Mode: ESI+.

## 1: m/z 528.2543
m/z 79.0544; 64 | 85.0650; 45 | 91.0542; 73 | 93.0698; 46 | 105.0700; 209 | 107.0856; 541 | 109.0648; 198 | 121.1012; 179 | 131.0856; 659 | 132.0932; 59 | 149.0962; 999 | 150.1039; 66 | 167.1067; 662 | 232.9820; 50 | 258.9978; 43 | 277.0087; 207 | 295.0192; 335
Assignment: Low-mass fragments fit 167.1067 C10H15O2+, 149.0962 C10H13O+, 131.0856 C10H11+, 121.1012 C9H13+, 109.0648 C7H9O+, 107.0856 C8H11+, 105.0700 C8H9+, 91.0542 C7H7+, 79.0544 C6H7+. Formula: undetermined. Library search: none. Retention time: 12.1 min.

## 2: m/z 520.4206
m/z 89.0598; 279 | 93.0700; 64 "C7H9+" | 95.0856; 299 "C7H11+" | 97.0650; 54 "C6H9O+" | 99.0446; 77 "C5H7O2+" | 109.1011; 130 "C8H13+" | 111.0801; 71 "C7H11O+" | 119.0854; 145 "C9H11+" | 133.0862; 61 | 137.0961; 159 "C9H13O+" | 155.1068; 683 "C9H15O2+" | 167.1068; 71 "C10H15O2+" | 195.1226; 97 "C8H19O5+" | 199.1327; 999 "C11H19O3+" | 229.1432; 76 "C12H21O4+" | 282.1944; 60 | 309.2786; 72 | 349.2934; 153
Assignment: Best ion formula, uncertain: C28H58NO7+. This scan alone may not settle the call. Retention time: 11.5 min.

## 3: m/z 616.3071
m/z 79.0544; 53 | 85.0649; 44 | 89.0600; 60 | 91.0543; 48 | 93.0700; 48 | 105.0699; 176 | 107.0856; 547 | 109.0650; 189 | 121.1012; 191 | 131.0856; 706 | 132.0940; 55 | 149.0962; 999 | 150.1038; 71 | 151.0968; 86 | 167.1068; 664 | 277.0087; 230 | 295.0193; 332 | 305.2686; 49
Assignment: Low-mass fragments fit 167.1068 C10H15O2+, 151.0968 C6H15O4+, 149.0962 C10H13O+, 131.0856 C10H11+, 121.1012 C9H13+, 109.0650 C7H9O+, 107.0856 C8H11+, 105.0699 C8H9+, 89.0600 C4H9O2+, 79.0544 C6H7+. Tentative formulas, best first: C28H46N3O12+ 0.12. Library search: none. Retention time: 11.9 min.

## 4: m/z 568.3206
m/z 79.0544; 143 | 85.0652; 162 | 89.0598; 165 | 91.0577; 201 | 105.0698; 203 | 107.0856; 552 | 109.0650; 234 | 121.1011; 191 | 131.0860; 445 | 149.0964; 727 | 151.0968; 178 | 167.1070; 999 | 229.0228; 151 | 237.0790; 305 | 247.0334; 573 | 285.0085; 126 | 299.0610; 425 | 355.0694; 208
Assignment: Low-mass fragments fit 167.1070 C10H15O2+, 151.0968 C6H15O4+, 149.0964 C10H13O+, 131.0860 C10H11+, 121.1011 C9H13+, 109.0650 C7H9O+, 107.0856 C8H11+, 105.0698 C8H9+, 89.0598 C4H9O2+, 85.0652 C5H9O+, 79.0544 C6H7+. Commonly read as 89.0598 (polyethylene glycol unit), though other structures fit. Formula: undetermined. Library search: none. Retention time: 11.8 min.

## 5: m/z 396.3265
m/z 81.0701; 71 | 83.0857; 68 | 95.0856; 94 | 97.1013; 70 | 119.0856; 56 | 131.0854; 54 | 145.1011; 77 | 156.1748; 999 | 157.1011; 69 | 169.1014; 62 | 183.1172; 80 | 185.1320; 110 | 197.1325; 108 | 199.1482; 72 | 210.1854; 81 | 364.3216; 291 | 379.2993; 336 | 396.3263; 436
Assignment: Precursor loses NH3 to 379.2993. Tentative formulas, best first: C27H42NO+ 0.90. The first would be C27H41NO as [M+H]+. If C27H42NO+: fragments: 379.2993 C27H39O+, 210.1854 C13H24NO+, 199.1482 C15H19+, 197.1325 C15H17+, 185.1320 C14H17+, 183.1172 C14H15+, 169.1014 C13H13+, 157.1011 C12H13+, 156.1748 C10H22N+, 145.1011 C11H13+, 131.0854 C10H11+, 119.0856 C9H11+, 97.1013 C7H13+, 95.0856 C7H11+, 83.0857 C6H11+, 81.0701 C6H9+. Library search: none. Retention time: 11.4 min.

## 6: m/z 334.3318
m/z 85.1013; 136 "C6H13+" | 89.0598; 513 | 107.0703; 999 "C4H11O3+" | 261.2426; 400 "C15H33O3+ (C4H11N lost)"
Assignment: Tentatively 2-(2-pentadecoxyethoxy)ethanol, CCCCCCCCCCCCCCCOCCOCCO or a related isomer (C19H40O3, [M+NH4]+). Retention time: 11.7 min.
Candidates for C19H40O3 [M+NH4]+, with the chance of each: 2-(2-pentadecoxyethoxy)ethanol, CCCCCCCCCCCCCCCOCCOCCO: 30%; CC(C)CCCCCCCCCCCCOCCOCCO (in silico): 6%; 2-[2-(3,7,11-trimethyldodecoxy)ethoxy]ethanol, CC(C)CCCC(C)CCCC(C)CCOCCOCCO: 3%; not listed: 61%

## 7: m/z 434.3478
m/z 89.0597; 58 | 111.0804; 109 "C7H11O+" | 125.0597; 70 "C7H9O2+" | 129.0911; 41 "C7H13O2+" | 137.0599; 76 "C8H9O2+" | 143.0704; 227 "C7H11O3+" | 157.0861; 46 "C8H13O3+" | 169.0860; 212 "C9H13O3+" | 175.0966; 73 "C8H15O4+" | 187.0972; 63 "C9H15O4+" | 201.1121; 999 "C10H17O4+" | 231.1228; 323 "C11H19O5+"
Assignment: C23H48NO6+; most likely C23H44O6 as [M+NH4]+. No structure assigned. Retention time: 11.3 min.

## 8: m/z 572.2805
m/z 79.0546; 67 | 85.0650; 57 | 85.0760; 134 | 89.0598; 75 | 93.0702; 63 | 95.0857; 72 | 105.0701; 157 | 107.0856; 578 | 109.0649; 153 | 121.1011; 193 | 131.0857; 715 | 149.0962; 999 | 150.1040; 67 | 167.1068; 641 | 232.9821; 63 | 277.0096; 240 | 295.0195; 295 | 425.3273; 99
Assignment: Low-mass fragments fit 167.1068 C10H15O2+, 149.0962 C10H13O+, 131.0857 C10H11+, 121.1011 C9H13+, 109.0649 C7H9O+, 107.0856 C8H11+, 105.0701 C8H9+, 95.0857 C7H11+, 93.0702 C7H9+, 89.0598 C4H9O2+, 85.0760 C4H9N2+, 85.0650 C5H9O+, 79.0546 C6H7+. Tentative formulas, best first: C26H42N3O11+ 0.10. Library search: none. Retention time: 11.7 min.

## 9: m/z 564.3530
m/z 115.0390; 63 "C5H7O3+" | 161.0962; 227 "C11H13O+" | 191.1070; 57 "C12H15O2+" | 203.1066; 180 "C13H15O2+" | 219.1022; 42 "C13H15O3+" | 251.1278; 187 "C14H19O4+" | 265.1436; 57 "C15H21O4+" | 291.1956; 71 "C18H27O3+" | 307.1906; 999 "C18H27O4+" | 308.1981; 80
Assignment: Best ion formula, uncertain: C31H50NO8+. This scan alone may not settle the call. Retention time: 11.2 min.

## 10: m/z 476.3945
m/z 85.0284; 41 "C4H5O2+" | 85.1013; 59 "C6H13+" | 89.0596; 114 | 93.0700; 79 "C7H9+" | 95.0855; 281 "C7H11+" | 109.1013; 156 "C8H13+" | 113.0599; 41 "C6H9O2+" | 119.0855; 143 "C9H11+" | 133.0861; 41 | 137.0962; 219 "C9H13O+" | 151.0965; 150 "C6H15O4+" | 155.1067; 999 "C9H15O2+" | 199.1329; 779 "C11H19O3+" | 305.2693; 125 "C17H37O4+ (C9H17NO2 lost)"
Assignment: Best ion formula, uncertain: C26H54NO6+. Another ion of the same compound would help confirm this. Retention time: 11.6 min.

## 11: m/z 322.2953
m/z 85.1013; 190 "C6H13+" | 89.0598; 999 | 107.0703; 70 "C4H11O3+" | 133.0859; 241 | 151.0965; 691 "C6H15O4+ (C11H25N lost)" | 305.2684; 161 "C17H37O4+ (NH3 lost)"
Assignment: Tentatively 2-[2-(2-undecoxyethoxy)ethoxy]ethanol, CCCCCCCCCCCOCCOCCOCCO or a related isomer (C17H36O4, [M+NH4]+). Likely class: Organooxygen compounds. Retention time: 11.3 min.
Candidates for C17H36O4 [M+NH4]+, with the chance of each: 2-[2-(2-undecoxyethoxy)ethoxy]ethanol, CCCCCCCCCCCOCCOCCOCCO: 69%; 2-[2-[2-(9-methyldecoxy)ethoxy]ethoxy]ethanol, CC(C)CCCCCCCCOCCOCCOCCO: 7%; not listed: 24%

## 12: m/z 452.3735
m/z 85.1012; 187 "C6H13+" | 89.0598; 999 | 93.0699; 138 "C7H9+" | 95.0854; 133 "C7H11+" | 105.0699; 125 "C8H9+" | 107.0854; 116 "C8H11+" | 110.0964; 111 "C7H12N+" | 119.0856; 160 "C9H11+" | 131.0854; 171 "C10H11+" | 133.0859; 530 | 145.1012; 276 "C11H13+" | 187.1482; 686 "C14H19+" | 204.1749; 231 "C14H22N+" | 210.1853; 625 "C13H24NO+" | 219.1742; 344 "C15H23O+" | 239.1486; 160 | 242.2115; 855 "C14H28NO2+" | 435.3686; 196
Assignment: Best ion formula, uncertain: C27H50NO4+. Retention time: 11.4 min.

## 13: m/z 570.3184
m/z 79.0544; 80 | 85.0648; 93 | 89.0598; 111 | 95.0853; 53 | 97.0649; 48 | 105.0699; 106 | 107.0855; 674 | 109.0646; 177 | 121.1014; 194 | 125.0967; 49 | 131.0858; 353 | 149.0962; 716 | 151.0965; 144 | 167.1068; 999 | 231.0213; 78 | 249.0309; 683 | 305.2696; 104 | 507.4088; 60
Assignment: Low-mass fragments fit 167.1068 C10H15O2+, 151.0965 C6H15O4+, 149.0962 C10H13O+, 131.0858 C10H11+, 121.1014 C9H13+, 109.0646 C7H9O+, 107.0855 C8H11+, 105.0699 C8H9+, 95.0853 C7H11+, 89.0598 C4H9O2+, 85.0648 C5H9O+, 79.0544 C6H7+. Tentative formulas, best first: C29H49NO8P+ 0.37. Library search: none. Retention time: 11.8 min.

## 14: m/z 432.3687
m/z 85.0286; 42 "C4H5O2+" | 89.0598; 73 | 95.0855; 258 "C7H11+" | 107.0701; 74 "C4H11O3+" | 109.1014; 117 "C8H13+" | 119.0856; 149 "C9H11+" | 129.0910; 153 "C7H13O2+" | 137.0961; 165 "C9H13O+" | 155.1067; 999 "C9H15O2+" | 199.1329; 266 "C11H19O3+"
Assignment: Best ion formula, uncertain: C24H50NO5+. The call may need more than this one scan. Retention time: 11.6 min.
Candidates for C24H46O5 [M+NH4]+, with the chance of each: 2-[2-(2-hydroxyethoxy)ethoxy]ethyl (Z)-octadec-9-enoate, CCCCCCCCC=CCCCCCCCC(=O)OCCOCCOCCO: 27%; not listed: 73%

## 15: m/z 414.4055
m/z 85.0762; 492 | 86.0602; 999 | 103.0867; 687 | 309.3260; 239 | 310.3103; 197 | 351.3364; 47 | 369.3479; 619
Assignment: Precursor loses C2H7N to 369.3479. Tentative formulas, best first: C24H52N3O2+ 0.55. The first would be C24H51N3O2 as [M+H]+. If C24H52N3O2+: peaks explained: 369.3479 C22H45N2O2+, 351.3364 C22H43N2O+, 310.3103 C20H40NO+, 309.3260 C20H41N2+, 103.0867 C4H11N2O+, 86.0602 C4H8NO+, 85.0762 C4H9N2+. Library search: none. Retention time: 11.5 min.

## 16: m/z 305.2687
m/z 85.1014; 135 "C6H13+" | 89.0598; 999 | 107.0705; 70 "C4H11O3+ (C13H26O lost)" | 133.0861; 151 | 151.0969; 305 "C6H15O4+ (C11H22 lost)" | 246.1863; 43
Assignment: Tentatively 2-[2-(2-undecoxyethoxy)ethoxy]ethanol, CCCCCCCCCCCOCCOCCOCCO or a related isomer (C17H36O4, [M+H]+). Likely class: Organooxygen compounds. Retention time: 12.3 min.
Candidates for C17H36O4 [M+H]+, with the chance of each: 2-[2-(2-undecoxyethoxy)ethoxy]ethanol, CCCCCCCCCCCOCCOCCOCCO: 62%; 2-[2-[2-(8-methyldecoxy)ethoxy]ethoxy]ethanol, CCC(C)CCCCCCCOCCOCCOCCO: 4%; 2-[2-[2-(2-methyldecoxy)ethoxy]ethoxy]ethanol, CCCCCCCCC(C)COCCOCCOCCO: 3%; not listed: 31%

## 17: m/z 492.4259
m/z 79.0545; 41 "C6H7+" | 89.0597; 97 | 93.0700; 91 "C7H9+" | 95.0856; 192 "C7H11+" | 121.1012; 137 "C9H13+" | 127.1118; 84 "C8H15O+" | 139.1119; 119 "C9H15O+" | 151.0963; 115 "C6H15O4+" | 171.1380; 999 "C10H19O2+" | 305.2690; 52 "C17H37O4+ (C10H21NO2 lost)"
Assignment: Best ion formula, uncertain: C27H58NO6+. Another ion of the same compound would help confirm this. Retention time: 12.2 min.

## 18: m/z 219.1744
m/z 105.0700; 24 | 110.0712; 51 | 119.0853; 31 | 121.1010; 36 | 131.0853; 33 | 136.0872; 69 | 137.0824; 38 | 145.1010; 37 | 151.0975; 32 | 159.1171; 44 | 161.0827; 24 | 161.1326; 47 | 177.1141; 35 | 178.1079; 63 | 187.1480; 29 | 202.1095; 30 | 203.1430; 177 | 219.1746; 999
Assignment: Ion formula C15H23O+; adduct and structure open. Retention time: 11.4 min.

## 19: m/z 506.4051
m/z 81.0698; 64 "C6H9+" | 85.1014; 74 "C6H13+" | 89.0599; 192 | 93.0701; 129 "C7H9+" | 95.0860; 71 "C7H11+" | 97.1013; 100 "C7H13+" | 107.0857; 113 "C8H11+" | 125.0962; 139 "C8H13O+" | 129.0911; 109 "C7H13O2+" | 133.1010; 97 "C10H13+" | 153.0911; 133 "C9H13O2+" | 193.1219; 112 "C12H17O2+" | 215.1275; 118 "C11H19O4+" | 219.1753; 150 "C15H23O+" | 229.1211; 83 | 229.1434; 999 "C12H21O4+" | 303.1793; 166 | 453.3589; 66 "C27H49O5+ (2 H2O + NH3 lost)"
Assignment: Best ion formula, uncertain: C27H56NO7+. Another ion of the same compound would help confirm this. Retention time: 11.5 min.

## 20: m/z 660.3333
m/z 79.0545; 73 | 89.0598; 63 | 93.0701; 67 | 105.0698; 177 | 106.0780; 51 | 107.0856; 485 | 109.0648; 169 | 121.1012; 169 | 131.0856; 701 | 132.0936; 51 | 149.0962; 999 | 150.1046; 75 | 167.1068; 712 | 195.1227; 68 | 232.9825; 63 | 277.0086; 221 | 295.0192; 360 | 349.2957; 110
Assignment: Low-mass fragments fit 167.1068 C10H15O2+, 149.0962 C10H13O+, 131.0856 C10H11+, 121.1012 C9H13+, 109.0648 C7H9O+, 107.0856 C8H11+, 105.0698 C8H9+, 93.0701 C7H9+, 89.0598 C4H9O2+, 79.0545 C6H7+. Tentative formulas, best first: C26H56NNaO14P+ 0.09. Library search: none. Retention time: 11.8 min.

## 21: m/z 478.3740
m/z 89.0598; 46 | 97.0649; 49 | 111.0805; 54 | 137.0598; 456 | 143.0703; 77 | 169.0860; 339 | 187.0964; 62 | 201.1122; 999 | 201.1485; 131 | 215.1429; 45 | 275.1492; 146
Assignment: Tentative formulas, best first: C25H52NO7+ 0.80. The first would be C25H48O7 as [M+NH4]+. If C25H52NO7+: peaks explained: 215.1429 C15H19O+, 201.1485 C11H21O3+, 201.1122 C10H17O4+, 187.0964 C9H15O4+, 169.0860 C9H13O3+, 143.0703 C7H11O3+, 137.0598 C8H9O2+, 111.0805 C7H11O+, 97.0649 C6H9O+. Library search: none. Retention time: 11.3 min.

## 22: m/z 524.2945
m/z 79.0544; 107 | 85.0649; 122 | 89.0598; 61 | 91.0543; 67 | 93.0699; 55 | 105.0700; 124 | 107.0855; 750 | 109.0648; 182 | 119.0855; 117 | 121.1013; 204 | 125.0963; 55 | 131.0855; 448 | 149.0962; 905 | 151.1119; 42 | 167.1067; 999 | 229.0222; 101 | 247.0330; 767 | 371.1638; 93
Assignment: Low-mass fragments fit 167.1067 C10H15O2+, 149.0962 C10H13O+, 131.0855 C10H11+, 125.0963 C8H13O+, 121.1013 C9H13+, 119.0855 C9H11+, 109.0648 C7H9O+, 107.0855 C8H11+, 105.0700 C8H9+, 93.0699 C7H9+, 91.0543 C7H7+, 89.0598 C4H9O2+, 85.0649 C5H9O+, 79.0544 C6H7+. Formula: undetermined. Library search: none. Retention time: 11.8 min.

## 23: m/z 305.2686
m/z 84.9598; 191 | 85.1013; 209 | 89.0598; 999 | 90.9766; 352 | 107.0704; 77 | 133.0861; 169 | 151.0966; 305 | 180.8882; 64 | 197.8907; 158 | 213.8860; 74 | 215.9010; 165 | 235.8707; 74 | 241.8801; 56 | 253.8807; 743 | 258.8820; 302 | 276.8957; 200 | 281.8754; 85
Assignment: Ion formula C17H37O4+; adduct and structure open. This scan alone may not settle the call. Some main peaks are unassigned, so the spectrum may be mixed. Retention time: 13.2 min.

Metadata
Source given for the study: environmental samples
Mass spectrometer: Q Exactive
Material: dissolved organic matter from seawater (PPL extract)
Extract: solid phase extraction (PPL), methanol
Method: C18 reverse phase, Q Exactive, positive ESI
Project: Lab ETNP 2017 and 2018
